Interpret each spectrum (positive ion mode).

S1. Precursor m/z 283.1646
283.167 128 C14H23N2O4+ (precursor)
268.973 999
266.998 167
265.155 173 C14H21N2O3+
237.159 466 C13H21N2O2+
211.144 354 C11H19N2O2+
167.082 123 C8H11N2O2+
158.117 365 C8H16NO2+
140.107 338 C8H14NO+
139.086 165 C7H11N2O+
91.057 303
86.097 101 C5H12N+
84.045 116 C4H6NO+
83.072 77
73.048 120
70.066 479 C4H8N+
62.089 83
59.989 86
Assignment: Best ion formula, uncertain: C14H23N2O4+. It comes off at 1.9 min.

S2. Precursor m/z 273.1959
273.196 999 C17H25N2O+ (precursor)
223.178 67
153.139 588 C9H17N2+
121.065 676 C8H9O+
74.097 36 C4H12N+
Assignment: Ion C17H25N2O+, likely [M+H]+ of C17H24N2O; structure open. It comes off at 2.2 min.

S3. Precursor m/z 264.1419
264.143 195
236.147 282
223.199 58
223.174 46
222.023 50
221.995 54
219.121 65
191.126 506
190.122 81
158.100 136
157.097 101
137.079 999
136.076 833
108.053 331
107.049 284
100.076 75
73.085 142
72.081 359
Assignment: Neutral losses: CO to 236.147. Fragments with one fitting formula: 157.097 C7H13N2O2+, 136.076 C8H10NO+, 107.049 C7H7O+, 100.076 C5H10NO+, 72.081 C4H10N+. Possible markers: 136.076 (tyrosine immonium). It comes off at 1.6 min.

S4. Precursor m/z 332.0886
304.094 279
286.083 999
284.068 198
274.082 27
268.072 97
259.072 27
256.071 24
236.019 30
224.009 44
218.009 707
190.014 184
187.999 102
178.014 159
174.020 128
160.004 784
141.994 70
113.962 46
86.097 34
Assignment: Neutral losses: CO to 304.094, CH2O2 to 286.083. Formula candidates: C10H19N3NaO6S+ 0.12. It comes off at 0.3 min.

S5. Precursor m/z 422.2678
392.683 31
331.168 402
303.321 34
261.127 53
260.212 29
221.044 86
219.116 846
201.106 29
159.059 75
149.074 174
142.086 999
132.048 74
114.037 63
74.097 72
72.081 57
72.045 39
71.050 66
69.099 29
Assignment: Fragments with one fitting formula: 142.086 C7H12NO2+. Formula candidates: C19H40N3O5S+ 0.33. It comes off at 2.6 min.

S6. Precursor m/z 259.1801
259.180 999 C16H23N2O+ (precursor)
223.180 88
223.158 47
139.123 572 C8H15N2+
129.120 41
122.148 34
121.065 664 C8H9O+
93.070 52 C7H9+
74.097 491 C4H12N+
72.081 53 C4H10N+
58.976 37
Assignment: Best ion formula, uncertain: C16H23N2O+. It comes off at 1.9 min.

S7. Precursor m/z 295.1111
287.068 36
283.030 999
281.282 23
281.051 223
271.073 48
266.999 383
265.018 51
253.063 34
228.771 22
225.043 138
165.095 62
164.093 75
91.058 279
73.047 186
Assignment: Reads as metal adduct ion. It comes off at 0.6 min.

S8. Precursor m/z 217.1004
217.101 181 C9H17N2O2S+ (precursor)
200.074 27
188.073 28
155.070 35
146.063 134 C6H12NOS+
140.070 976 C7H10NO2+
132.048 126 C5H10NOS+
129.037 259 C6H9OS+
114.037 123 C5H8NS+
111.044 24
102.038 52 C4H8NS+
98.060 492 C5H8NO+
86.060 55 C4H8NO+
78.038 19
72.045 60 C3H6NO+
69.034 999 C4H5O+
61.011 18
55.018 23
Assignment: Ion C9H17N2O2S+, likely [M+H]+ of C9H16N2O2S; structure open. It comes off at 2.5 min.

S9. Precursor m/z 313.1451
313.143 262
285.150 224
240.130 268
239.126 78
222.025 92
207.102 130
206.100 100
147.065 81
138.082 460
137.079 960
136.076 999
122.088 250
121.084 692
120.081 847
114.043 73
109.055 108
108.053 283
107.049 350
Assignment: Neutral losses: CO to 285.150. Fragments with one fitting formula: 120.081 C8H10N+, 107.049 C7H7O+. Possible markers: 120.081 (phenylalanine immonium). It comes off at 2.3 min.

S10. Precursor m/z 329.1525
329.152 864 C15H25N2O4S+ (precursor)
326.824 29
303.332 56
227.084 175
218.943 160
200.073 33
184.097 196 C9H14NO3+
167.081 174 C8H11N2O2+
142.086 377 C7H12NO2+
141.047 57 C6H9N2S+
140.071 41 C7H10NO2+
130.086 52 C6H12NO2+
129.037 224 C6H9OS+
124.076 67 C7H10NO+
114.037 189 C5H8NS+
88.022 38
85.065 66 C5H9O+
69.034 999 C4H5O+
Assignment: Best ion formula, uncertain: C15H25N2O4S+. It comes off at 2.5 min.

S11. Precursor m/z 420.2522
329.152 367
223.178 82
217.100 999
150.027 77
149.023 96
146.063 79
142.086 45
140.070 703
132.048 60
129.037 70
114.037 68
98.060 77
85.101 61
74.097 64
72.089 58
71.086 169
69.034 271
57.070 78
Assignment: Fragments with one fitting formula: 149.023 C8H5O3+, 140.070 C7H10NO2+, 98.060 C5H8NO+, 85.101 C6H13+, 74.097 C4H12N+. It comes off at 2.5 min.

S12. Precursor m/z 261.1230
261.123 333 C14H17N2O3+ (precursor)
243.112 11
233.128 61 C13H17N2O2+
215.118 73 C13H15N2O+
187.123 65 C12H15N2+
170.096 45
170.069 100 C7H10N2O3+•
160.112 15
131.049 21
120.081 999 C8H10N+
114.055 148 C5H8NO2+
91.055 12
86.060 414 C4H8NO+
70.066 26
68.050 163 C4H6N+
Assignment: [M+H]+ of C14H16N2O3; probably cyclo(-L-Phe-D-6-Hyp), O=C1C(Cc2ccccc2)N=C(O)C2(O)CCCN12 or a near isomer. It comes off at 1.5 min.
Structure candidates for C14H16N2O3 [M+H]+, most likely first: 30% cyclo(Phe-4-Hyp), O=C1C(Cc2ccccc2)N=C(O)C2CC(O)CN12 | 22% cyclo(-L-Phe-D-6-Hyp), O=C1C(Cc2ccccc2)N=C(O)C2(O)CCCN12 | 8% O=C1NC(Cc2ccccc2)C(=O)N2CCC(O)C12 | 6% 3S-hydroxylcyclo(S-Pro-S-Phe), O=C1NC(Cc2ccccc2)C(=O)N2C(O)CCC12 | 34% none of these

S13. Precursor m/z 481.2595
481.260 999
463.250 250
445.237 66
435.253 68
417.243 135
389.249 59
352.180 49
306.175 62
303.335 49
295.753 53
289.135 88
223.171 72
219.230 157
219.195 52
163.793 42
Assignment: Neutral losses: H2O to 463.250, CH2O2 + H2O to 417.243. It comes off at 1.7 min.

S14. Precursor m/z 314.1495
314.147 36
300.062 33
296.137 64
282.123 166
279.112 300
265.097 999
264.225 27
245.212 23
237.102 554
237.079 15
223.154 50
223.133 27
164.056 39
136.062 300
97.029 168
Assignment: Neutral losses: CH4O to 282.123. Fragments with one fitting formula: 136.062 C5H6N5+, 97.029 C5H5O2+. Possible markers: 136.062 (protonated adenine). It comes off at 0.3 min.

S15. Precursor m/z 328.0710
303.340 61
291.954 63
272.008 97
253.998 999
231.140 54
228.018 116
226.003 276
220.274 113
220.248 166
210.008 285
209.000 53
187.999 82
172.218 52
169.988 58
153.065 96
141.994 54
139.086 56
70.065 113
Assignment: Fragments with one fitting formula: 70.065 C4H8N+. It comes off at 1.7 min.

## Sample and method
Organism: Pseudomonas donghuensis
Acquired on: Q Exactive HF
Strain: SVBP6
Study: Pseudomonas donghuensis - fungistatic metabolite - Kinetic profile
